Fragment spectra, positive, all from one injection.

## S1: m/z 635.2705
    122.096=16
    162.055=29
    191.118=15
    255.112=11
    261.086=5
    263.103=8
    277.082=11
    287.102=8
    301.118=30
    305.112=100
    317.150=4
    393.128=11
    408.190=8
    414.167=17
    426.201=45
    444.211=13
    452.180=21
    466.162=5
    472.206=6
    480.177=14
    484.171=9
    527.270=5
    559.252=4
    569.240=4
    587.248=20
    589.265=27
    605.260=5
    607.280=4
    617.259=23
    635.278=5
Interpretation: Mass differences fit H2O to 617.259, CH2O2 to 589.265. Tentative formulas, best first: C31H38F3N4O7+, score 0.78; C33H39N4O9+, score 0.21. Top candidate: [M+H]+ of C31H37F3N4O7. Assuming C31H38F3N4O7+: peaks explained: 617.259 C31H36F3N4O6+, 605.260 C30H36F3N4O6+, 589.265 C30H36F3N4O5+, 587.248 C30H34F3N4O5+, 466.162 C24H24N3O7+, 301.118 C16H17N2O4+, 261.086 C13H13N2O4+, 255.112 C15H15N2O2+, 191.118 C11H15N2O+, 162.055 C9H8NO2+, 122.096 C8H12N+. Retention time: 351 s.

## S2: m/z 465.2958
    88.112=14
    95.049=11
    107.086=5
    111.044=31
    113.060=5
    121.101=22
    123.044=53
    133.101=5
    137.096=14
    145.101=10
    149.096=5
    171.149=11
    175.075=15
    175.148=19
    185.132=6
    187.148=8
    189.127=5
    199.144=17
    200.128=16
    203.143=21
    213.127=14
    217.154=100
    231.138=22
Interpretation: Small ions: 145.101 C11H13+, 133.101 C10H13+, 121.101 C9H13+, 111.044 C6H7O2+, 95.049 C6H7O+, 88.112 C5H14N+. Tentative formulas, best first: C25H41N2O6+, score 0.50. Retention time: 352 s.

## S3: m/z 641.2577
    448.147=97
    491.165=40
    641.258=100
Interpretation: Ion formula probably C32H42NaO12+. A better scan would help confirm this. Retention time: 350 s.

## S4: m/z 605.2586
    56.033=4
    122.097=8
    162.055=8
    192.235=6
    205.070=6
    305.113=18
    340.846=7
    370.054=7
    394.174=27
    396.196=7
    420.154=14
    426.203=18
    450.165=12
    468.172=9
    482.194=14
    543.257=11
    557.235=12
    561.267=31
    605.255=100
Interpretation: Mass differences fit CO2 to 561.267. Small ions: 122.097 C8H12N+. Retention time: 350 s.

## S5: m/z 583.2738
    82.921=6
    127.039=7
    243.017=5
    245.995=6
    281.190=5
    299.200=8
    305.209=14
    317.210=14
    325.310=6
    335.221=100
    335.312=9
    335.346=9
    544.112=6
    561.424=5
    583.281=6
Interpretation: Ion formula probably C29H43O12+. Retention time: 349 s.
Fragment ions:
  127.039 C6H7O3+
  281.190 C20H25O+
  299.200 C20H27O2+
  317.210 C20H29O3+
  335.221 C20H31O4+
  583.281 C29H43O12+ precursor

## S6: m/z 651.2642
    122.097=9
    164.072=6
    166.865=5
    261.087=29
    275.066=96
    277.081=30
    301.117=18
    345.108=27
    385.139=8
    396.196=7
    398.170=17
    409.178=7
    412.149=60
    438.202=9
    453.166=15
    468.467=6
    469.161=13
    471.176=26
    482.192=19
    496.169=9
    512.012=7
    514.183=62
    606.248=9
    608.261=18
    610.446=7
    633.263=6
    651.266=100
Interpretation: Mass differences fit HNCO to 608.261. Small ions: 122.097 C8H12N+. Retention time: 351 s.

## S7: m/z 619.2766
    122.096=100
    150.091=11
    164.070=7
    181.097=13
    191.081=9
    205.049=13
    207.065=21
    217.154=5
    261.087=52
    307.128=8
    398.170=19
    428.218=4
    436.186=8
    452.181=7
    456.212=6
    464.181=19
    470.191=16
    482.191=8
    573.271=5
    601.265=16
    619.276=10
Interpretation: C33H39N4O8+; most likely C33H38N4O8 as [M+H]+. No structure assigned. Retention time: 352 s.
Fragment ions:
  122.096 C8H12N+
  150.091 C9H12NO+
  164.070 C9H10NO2+
  181.097 C9H13N2O2+
  191.081 C10H11N2O2+
  205.049 C11H9O4+
  207.065 C11H11O4+
  217.154 C10H21N2O3+
  261.087 C13H13N2O4+
  307.128 C15H19N2O5+
  398.170 C21H24N3O5+
  428.218 C23H30N3O5+
  436.186 C24H26N3O5+
  452.181 C24H26N3O6+
  456.212 C24H30N3O6+
  464.181 C25H26N3O6+
  470.191 C24H28N3O7+
  482.191 C25H28N3O7+
  573.271 C32H37N4O6+ loss of CH2O2
  601.265 C33H37N4O7+ loss of H2O
  619.276 C33H39N4O8+ precursor

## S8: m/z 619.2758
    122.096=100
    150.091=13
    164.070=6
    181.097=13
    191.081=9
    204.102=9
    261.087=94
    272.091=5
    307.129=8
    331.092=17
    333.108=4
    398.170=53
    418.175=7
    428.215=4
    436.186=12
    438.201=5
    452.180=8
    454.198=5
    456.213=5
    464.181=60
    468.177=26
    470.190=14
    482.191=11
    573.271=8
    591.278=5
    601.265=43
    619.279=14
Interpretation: C33H39N4O8+; most likely C33H38N4O8 as [M+H]+. No structure assigned. Retention time: 350 s.
Fragment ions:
  122.096 C8H12N+
  150.091 C9H12NO+
  164.070 C9H10NO2+
  181.097 C9H13N2O2+
  191.081 C10H11N2O2+
  204.102 C12H14NO2+
  261.087 C13H13N2O4+
  272.091 C15H14NO4+
  307.129 C15H19N2O5+
  331.092 C16H15N2O6+
  333.108 C16H17N2O6+
  398.170 C21H24N3O5+
  418.175 C24H24N3O4+
  436.186 C24H26N3O5+
  438.201 C24H28N3O5+
  452.180 C24H26N3O6+
  454.198 C24H28N3O6+
  456.213 C24H30N3O6+
  464.181 C25H26N3O6+
  468.177 C24H26N3O7+
  482.191 C25H28N3O7+
  573.271 C32H37N4O6+ loss of CH2O2
  601.265 C33H37N4O7+ loss of H2O
  619.279 C33H39N4O8+ precursor

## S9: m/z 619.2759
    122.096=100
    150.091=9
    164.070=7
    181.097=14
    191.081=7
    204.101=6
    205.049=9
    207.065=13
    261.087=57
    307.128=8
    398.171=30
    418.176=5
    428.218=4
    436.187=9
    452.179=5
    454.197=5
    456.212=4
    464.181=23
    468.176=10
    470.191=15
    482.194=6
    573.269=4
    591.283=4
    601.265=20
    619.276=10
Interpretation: C33H39N4O8+; most likely C33H38N4O8 as [M+H]+. No structure assigned. Retention time: 351 s.
Fragment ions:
  122.096 C8H12N+
  150.091 C9H12NO+
  164.070 C9H10NO2+
  181.097 C9H13N2O2+
  191.081 C10H11N2O2+
  205.049 C11H9O4+
  207.065 C11H11O4+
  261.087 C13H13N2O4+
  307.128 C15H19N2O5+
  398.171 C21H24N3O5+
  418.176 C24H24N3O4+
  428.218 C23H30N3O5+
  436.187 C24H26N3O5+
  454.197 C24H28N3O6+
  456.212 C24H30N3O6+
  464.181 C25H26N3O6+
  468.176 C24H26N3O7+
  470.191 C24H28N3O7+
  482.194 C25H28N3O7+
  573.269 C32H37N4O6+ loss of CH2O2
  591.283 C32H39N4O7+ loss of CO
  601.265 C33H37N4O7+ loss of H2O
  619.276 C33H39N4O8+ precursor

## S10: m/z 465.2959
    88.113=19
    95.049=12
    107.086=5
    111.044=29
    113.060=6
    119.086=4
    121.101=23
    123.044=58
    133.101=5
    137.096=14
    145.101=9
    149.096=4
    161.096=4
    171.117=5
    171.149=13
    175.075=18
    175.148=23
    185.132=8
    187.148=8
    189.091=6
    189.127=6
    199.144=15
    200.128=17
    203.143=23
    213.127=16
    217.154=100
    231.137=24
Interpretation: Small ions: 171.117 C13H15+, 145.101 C11H13+, 133.101 C10H13+, 121.101 C9H13+, 111.044 C6H7O2+, 95.049 C6H7O+, 88.113 C5H14N+. Tentative formulas, best first: C25H41N2O6+, score 0.50. Retention time: 351 s.

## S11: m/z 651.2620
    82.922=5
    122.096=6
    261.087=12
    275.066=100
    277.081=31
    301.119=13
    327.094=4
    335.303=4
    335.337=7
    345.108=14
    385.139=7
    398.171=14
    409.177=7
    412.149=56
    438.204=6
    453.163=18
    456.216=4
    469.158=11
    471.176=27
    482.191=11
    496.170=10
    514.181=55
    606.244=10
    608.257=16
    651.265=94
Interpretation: Ion formula probably C30H44NaO14+. Another ion of the same compound would help confirm this. Retention time: 350 s.

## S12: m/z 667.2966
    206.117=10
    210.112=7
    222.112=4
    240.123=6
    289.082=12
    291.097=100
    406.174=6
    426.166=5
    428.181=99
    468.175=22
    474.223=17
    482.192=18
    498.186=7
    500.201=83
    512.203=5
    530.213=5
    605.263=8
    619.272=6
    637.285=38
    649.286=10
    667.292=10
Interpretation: Ion formula probably C31H48NaO14+. A better scan would help confirm this. Retention time: 350 s.
Fragment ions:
  428.181 C22H29NaO7+•
  474.223 C24H35NaO8+•
  619.272 C30H44NaO12+ loss of CH4O2
  637.285 C30H46NaO13+ loss of CH2O
  649.286 C31H46NaO13+ loss of H2O
  667.292 C31H48NaO14+ precursor

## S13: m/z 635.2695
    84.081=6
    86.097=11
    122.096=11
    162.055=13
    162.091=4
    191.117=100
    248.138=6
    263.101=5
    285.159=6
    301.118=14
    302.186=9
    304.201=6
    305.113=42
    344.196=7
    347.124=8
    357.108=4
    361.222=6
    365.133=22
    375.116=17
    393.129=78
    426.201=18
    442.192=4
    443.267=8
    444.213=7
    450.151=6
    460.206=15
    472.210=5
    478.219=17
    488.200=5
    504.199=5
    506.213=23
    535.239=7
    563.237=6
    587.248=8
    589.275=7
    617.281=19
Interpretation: Small ions: 122.096 C8H12N+, 86.097 C5H12N+, 84.081 C5H10N+. Retention time: 352 s.

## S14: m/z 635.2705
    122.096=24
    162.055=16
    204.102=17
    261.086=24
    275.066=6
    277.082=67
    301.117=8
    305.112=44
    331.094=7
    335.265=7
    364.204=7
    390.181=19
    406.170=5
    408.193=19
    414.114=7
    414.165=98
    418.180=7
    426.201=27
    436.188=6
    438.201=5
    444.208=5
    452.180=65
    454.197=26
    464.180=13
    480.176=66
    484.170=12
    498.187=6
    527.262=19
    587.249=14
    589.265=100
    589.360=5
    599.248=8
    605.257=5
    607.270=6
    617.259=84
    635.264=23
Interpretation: Mass differences fit H2O to 617.259, CH2O2 to 589.265. Tentative formulas, best first: C31H38F3N4O7+, score 0.78; C33H39N4O9+, score 0.21. Top candidate: [M+H]+ of C31H37F3N4O7. Assuming C31H38F3N4O7+: fragment formulas: 617.259 C31H36F3N4O6+, 605.257 C30H36F3N4O6+, 599.248 C31H34F3N4O5+, 589.265 C30H36F3N4O5+, 587.249 C30H34F3N4O5+, 261.086 C13H13N2O4+, 204.102 C12H14NO2+, 162.055 C9H8NO2+, 122.096 C8H12N+. Retention time: 350 s.

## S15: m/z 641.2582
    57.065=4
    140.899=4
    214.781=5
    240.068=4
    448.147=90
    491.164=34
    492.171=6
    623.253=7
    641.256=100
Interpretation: Ion formula probably C32H42NaO12+. A better scan would help confirm this. Retention time: 349 s.
Fragment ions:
  448.147 C24H25NaO7+•
  641.256 C32H42NaO12+ precursor

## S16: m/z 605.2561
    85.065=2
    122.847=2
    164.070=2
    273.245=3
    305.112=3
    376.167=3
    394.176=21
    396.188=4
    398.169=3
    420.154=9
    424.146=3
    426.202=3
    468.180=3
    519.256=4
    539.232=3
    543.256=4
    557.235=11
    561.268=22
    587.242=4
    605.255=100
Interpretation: C29H42NaO12+; most likely C29H42O12 as [M+Na]+. No structure assigned. A better scan would help confirm this. Retention time: 349 s.
Fragment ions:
  85.065 C5H9O+
  394.176 C22H27NaO5+•
  398.169 C21H27NaO6+•
  426.202 C23H31NaO6+•
  468.180 C26H28O8+•
  519.256 C26H40NaO9+ loss of C3H2O3
  543.256 C28H40NaO9+ loss of CH2O3
  557.235 C28H38NaO10+ loss of CH4O2
  561.268 C28H42NaO10+ loss of CO2
  605.255 C29H42NaO12+ precursor

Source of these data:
Sample origin: Selaginella kraussiana
Mass spectrometer: Orbitrap Fusion
Study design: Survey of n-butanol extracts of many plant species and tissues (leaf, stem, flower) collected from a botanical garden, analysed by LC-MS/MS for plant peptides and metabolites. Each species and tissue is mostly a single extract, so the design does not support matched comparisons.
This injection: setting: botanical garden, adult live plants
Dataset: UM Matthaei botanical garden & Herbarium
Keywords: Plant peptides
Repository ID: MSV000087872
